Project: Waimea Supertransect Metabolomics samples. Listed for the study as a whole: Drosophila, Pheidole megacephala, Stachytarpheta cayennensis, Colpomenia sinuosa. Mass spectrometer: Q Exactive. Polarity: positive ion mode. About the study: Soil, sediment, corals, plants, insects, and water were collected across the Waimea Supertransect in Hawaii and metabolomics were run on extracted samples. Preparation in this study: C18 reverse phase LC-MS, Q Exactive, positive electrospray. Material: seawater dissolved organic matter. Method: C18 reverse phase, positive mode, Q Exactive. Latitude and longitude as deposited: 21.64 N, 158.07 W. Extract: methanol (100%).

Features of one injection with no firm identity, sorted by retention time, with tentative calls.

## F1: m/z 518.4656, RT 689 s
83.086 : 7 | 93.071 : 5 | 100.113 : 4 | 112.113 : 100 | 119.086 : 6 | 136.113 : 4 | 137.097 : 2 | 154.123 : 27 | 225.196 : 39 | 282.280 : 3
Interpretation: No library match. No confident formula. By mass alone: 119.086 C9H11+, 112.113 C7H14N+, 93.071 C7H9+, 83.086 C6H11+.

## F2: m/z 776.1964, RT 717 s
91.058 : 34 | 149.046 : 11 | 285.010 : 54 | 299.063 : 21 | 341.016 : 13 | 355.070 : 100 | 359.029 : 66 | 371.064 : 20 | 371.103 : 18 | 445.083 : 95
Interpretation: Reads as siloxane background ion. Estimated probability 0.95.

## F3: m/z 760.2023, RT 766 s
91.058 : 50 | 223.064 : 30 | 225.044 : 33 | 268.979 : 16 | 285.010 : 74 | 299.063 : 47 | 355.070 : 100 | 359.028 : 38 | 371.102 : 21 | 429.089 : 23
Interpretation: Reads as siloxane background ion. Estimated probability 0.95.

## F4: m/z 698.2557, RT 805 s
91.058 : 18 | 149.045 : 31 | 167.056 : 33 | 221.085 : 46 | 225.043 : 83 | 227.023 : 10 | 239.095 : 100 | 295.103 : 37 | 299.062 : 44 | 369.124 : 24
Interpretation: Reads as siloxane background ion. Estimated probability 0.95.

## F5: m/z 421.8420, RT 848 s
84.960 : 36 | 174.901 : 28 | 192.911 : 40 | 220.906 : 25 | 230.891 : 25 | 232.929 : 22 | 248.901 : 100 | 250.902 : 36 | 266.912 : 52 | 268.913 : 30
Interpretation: Reads as inorganic or metal-containing ion. Estimated probability 0.80.
